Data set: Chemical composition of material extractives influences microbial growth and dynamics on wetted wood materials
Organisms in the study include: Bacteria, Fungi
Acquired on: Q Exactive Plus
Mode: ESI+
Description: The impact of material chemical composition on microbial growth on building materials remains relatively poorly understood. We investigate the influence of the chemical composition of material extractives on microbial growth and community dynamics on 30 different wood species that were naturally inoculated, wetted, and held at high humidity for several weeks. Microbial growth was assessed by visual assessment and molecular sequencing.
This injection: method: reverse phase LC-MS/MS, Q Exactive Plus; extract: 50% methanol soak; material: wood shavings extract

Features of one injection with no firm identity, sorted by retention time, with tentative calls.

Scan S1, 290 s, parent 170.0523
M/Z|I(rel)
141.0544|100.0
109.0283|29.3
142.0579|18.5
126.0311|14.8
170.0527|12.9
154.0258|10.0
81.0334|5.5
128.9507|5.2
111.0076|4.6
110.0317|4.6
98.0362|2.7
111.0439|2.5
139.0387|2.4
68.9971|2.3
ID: C8H9O4+; most likely C8H8O4 as [M+H]+. No structure assigned. The selected precursor is its M+1 isotope peak. Estimated probability 0.79.

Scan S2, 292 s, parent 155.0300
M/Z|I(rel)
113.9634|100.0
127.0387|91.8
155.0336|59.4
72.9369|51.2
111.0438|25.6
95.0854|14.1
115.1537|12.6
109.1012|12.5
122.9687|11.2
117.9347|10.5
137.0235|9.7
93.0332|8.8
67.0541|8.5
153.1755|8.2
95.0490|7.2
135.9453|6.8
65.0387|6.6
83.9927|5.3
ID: Unknown.

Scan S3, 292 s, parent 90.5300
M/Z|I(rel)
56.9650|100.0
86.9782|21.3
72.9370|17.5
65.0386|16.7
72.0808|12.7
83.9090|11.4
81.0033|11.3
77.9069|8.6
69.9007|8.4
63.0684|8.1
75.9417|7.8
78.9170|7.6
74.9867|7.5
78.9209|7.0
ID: Not annotated.

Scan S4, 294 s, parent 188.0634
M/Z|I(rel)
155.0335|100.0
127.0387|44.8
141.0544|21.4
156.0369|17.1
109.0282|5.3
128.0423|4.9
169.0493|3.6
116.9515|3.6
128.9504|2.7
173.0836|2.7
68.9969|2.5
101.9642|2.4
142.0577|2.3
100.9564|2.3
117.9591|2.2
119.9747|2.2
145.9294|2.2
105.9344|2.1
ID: C8H11O5+; most likely C8H10O5 as [M+H]+. No structure assigned. The selected precursor is its M+1 isotope peak. Estimated probability 0.91.

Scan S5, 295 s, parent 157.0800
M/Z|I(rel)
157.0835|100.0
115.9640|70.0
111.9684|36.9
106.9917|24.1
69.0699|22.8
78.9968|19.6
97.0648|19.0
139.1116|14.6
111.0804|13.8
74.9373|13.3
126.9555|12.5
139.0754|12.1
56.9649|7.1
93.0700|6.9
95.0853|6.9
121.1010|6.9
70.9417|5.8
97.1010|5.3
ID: Fragments with one fitting formula: 97.1010 C7H13+, 95.0853 C7H11+, 93.0700 C7H9+, 69.0699 C5H9+.

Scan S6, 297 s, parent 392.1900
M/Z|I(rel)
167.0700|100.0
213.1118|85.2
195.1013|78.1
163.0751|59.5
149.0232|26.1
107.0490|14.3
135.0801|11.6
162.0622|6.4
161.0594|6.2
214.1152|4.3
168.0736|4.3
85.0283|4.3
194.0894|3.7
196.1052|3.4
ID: Tentatively Dihydrosyringin, COc1cc(CCCO)cc(OC)c1OC1OC(CO)C(O)C(O)C1O or a related isomer (C17H26O9, [M+NH4]+). Class: Organooxygen compounds. Estimated probability 0.62.
Annotated peaks: 213.1118: C11H17O4+; 195.1013: C11H15O3+; 167.0700: C9H11O3+; 163.0751: C10H11O2+; 161.0594: C10H9O2+; 149.0232: C8H5O3+; 135.0801: C9H11O+; 107.0490: C7H7O+; 85.0283: C4H5O2+
Chance of each structure for C17H26O9 [M+NH4]+: Dihydrosyringin, COc1cc(CCCO)cc(OC)c1OC1OC(CO)C(O)C(O)C1O 0.62; something else 0.38

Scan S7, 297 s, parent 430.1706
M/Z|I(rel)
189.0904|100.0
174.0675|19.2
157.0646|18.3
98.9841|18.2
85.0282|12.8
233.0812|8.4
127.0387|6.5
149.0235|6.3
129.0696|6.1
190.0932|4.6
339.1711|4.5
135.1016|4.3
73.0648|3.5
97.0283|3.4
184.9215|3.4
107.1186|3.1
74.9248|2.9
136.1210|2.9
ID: Fragments with one fitting formula: 129.0696 C10H9+, 85.0282 C4H5O2+.

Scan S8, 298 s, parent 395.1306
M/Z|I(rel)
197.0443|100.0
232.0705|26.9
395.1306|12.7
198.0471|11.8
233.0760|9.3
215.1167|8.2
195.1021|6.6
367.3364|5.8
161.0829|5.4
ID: Tentative composition C17H24NaO9+. Estimated probability 0.66.
Annotated peaks: 395.1306: C17H24NaO9+ (precursor); 232.0705: C11H13NaO4+•; 197.0443: C9H9O5+; 195.1021: C11H15O3+
Chance of each structure for C17H24O9 [M+Na]+: Syringin, COc1cc(C=CCO)cc(OC)c1OC1OC(CO)C(O)C(O)C1O 0.21; something else 0.79

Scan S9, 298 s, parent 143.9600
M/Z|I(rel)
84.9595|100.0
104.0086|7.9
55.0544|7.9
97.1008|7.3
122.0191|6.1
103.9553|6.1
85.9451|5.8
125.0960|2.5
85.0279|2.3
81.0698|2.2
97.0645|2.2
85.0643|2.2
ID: Not annotated.

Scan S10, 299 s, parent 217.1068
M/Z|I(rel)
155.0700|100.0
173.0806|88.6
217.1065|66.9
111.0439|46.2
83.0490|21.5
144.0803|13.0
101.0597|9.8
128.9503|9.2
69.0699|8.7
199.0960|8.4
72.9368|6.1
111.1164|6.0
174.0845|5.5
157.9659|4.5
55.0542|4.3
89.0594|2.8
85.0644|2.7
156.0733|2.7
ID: [M+H]+ of C10H16O5; best candidate, uncertain: Lactone G (AA-DEG), O=C1CCCCC(=O)OCCOCCO1. Estimated probability 0.61.
Annotated peaks: 217.1065: C10H17O5+ (precursor); 199.0960: C10H15O4+; 173.0806: C8H13O4+; 155.0700: C8H11O3+; 111.1164: C8H15+; 111.0439: C6H7O2+; 101.0597: C5H9O2+; 83.0490: C5H7O+; 69.0699: C5H9+; 55.0542: C4H7+
Chance of each structure for C10H16O5 [M+H]+: Lactone G (AA-DEG), O=C1CCCCC(=O)OCCOCCO1 0.61; something else 0.39

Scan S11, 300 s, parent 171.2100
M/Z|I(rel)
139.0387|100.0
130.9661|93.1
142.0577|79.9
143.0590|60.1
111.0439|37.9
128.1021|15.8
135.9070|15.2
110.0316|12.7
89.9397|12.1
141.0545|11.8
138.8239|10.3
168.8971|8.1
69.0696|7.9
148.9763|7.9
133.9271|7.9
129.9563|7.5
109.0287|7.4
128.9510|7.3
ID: No annotation.

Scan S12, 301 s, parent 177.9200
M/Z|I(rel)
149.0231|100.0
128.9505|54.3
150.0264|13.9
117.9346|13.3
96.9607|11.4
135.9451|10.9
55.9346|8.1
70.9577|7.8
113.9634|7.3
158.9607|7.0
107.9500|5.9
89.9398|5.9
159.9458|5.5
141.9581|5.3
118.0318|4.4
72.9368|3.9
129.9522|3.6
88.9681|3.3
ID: Likely inorganic or metal-containing ion. Estimated probability 0.65.

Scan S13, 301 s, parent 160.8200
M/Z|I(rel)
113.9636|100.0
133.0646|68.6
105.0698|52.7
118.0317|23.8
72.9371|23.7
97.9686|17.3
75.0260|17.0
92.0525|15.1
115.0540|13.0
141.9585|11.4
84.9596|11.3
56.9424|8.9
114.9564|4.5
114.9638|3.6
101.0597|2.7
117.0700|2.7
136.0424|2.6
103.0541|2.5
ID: Unknown.

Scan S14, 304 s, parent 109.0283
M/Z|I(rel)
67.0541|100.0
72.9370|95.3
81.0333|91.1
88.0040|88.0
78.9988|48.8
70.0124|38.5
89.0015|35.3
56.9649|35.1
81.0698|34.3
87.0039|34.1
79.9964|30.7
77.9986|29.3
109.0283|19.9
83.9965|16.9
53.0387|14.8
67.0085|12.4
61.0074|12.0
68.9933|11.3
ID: Ion formula C6H5O2+; adduct and structure open. Much of the strong signal is not assigned to this ion.

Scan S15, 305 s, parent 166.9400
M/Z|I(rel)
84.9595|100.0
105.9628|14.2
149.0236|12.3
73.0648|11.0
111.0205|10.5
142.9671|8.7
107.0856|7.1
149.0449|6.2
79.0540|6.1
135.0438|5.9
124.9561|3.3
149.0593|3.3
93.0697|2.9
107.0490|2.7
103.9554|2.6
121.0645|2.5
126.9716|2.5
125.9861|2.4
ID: No confident match or formula.

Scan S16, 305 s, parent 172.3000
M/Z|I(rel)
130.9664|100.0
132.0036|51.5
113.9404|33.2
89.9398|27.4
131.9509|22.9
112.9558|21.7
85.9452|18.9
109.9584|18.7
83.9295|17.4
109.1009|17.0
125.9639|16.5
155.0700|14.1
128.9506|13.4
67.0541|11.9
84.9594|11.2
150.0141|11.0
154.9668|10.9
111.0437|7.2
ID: No confident match or formula.

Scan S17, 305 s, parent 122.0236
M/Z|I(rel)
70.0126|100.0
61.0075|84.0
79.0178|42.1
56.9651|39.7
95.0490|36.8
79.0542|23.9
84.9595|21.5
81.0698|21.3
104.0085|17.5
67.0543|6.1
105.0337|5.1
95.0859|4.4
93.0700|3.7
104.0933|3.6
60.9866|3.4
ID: Ion formula C6H4NO2+; adduct and structure open. Much of the strong signal is not assigned to this ion.

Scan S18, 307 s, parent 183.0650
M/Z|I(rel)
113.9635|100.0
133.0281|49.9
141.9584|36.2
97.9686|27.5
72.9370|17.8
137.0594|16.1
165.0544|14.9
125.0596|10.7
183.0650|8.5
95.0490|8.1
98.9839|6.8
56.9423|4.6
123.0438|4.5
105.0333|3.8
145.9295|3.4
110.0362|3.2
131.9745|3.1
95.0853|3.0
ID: C9H11O4+; most likely C9H10O4 as [M+H]+. No structure assigned. Much of the strong signal is not assigned to this ion.

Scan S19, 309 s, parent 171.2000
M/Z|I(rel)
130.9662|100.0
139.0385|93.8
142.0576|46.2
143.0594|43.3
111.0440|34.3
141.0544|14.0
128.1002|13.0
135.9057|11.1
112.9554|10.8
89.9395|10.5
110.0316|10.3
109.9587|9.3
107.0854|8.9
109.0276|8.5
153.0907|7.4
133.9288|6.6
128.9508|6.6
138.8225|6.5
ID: No annotation.

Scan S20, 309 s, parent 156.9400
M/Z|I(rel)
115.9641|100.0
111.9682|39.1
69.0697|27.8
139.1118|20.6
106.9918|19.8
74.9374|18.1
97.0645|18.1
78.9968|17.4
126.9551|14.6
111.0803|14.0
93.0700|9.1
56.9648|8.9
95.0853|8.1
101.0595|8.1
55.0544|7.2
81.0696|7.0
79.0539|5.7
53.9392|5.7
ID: No annotation.

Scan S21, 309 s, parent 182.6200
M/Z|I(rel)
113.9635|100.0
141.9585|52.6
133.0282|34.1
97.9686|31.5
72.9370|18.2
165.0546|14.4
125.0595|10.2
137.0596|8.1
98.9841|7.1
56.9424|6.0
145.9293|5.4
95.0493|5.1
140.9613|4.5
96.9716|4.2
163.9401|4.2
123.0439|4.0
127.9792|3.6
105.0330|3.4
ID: Likely inorganic or metal-containing ion. Estimated probability 0.65.

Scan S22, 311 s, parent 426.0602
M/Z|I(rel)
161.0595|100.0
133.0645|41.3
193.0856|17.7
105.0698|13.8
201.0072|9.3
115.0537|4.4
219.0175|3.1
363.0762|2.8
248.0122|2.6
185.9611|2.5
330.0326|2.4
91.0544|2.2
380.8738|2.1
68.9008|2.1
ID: Fragments with one fitting formula: 105.0698 C8H9+. Formula candidates: C19H17NNaO7S+ (93% of fragment height).

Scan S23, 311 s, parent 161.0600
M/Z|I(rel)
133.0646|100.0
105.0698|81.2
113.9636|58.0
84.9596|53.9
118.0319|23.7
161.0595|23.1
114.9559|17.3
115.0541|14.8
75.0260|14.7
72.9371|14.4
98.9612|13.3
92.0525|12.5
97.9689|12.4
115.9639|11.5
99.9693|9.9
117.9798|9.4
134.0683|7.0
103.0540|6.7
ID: Tentative composition C10H9O2+.

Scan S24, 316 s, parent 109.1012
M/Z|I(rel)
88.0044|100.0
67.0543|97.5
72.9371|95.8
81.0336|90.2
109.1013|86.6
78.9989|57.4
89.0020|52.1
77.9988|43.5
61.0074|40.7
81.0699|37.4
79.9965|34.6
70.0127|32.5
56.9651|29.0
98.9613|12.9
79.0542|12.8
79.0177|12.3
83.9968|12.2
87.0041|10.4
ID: Tentative composition C8H13+. May be an in-source fragment. Much of the strong signal is not assigned to this ion.

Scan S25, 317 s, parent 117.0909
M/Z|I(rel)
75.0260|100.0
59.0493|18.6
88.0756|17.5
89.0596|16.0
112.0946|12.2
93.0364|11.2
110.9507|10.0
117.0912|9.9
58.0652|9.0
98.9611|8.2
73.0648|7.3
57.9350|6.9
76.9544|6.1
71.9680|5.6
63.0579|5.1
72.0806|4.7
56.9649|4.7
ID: Tentative composition C6H13O2+. Much of the strong signal is not assigned to this ion.
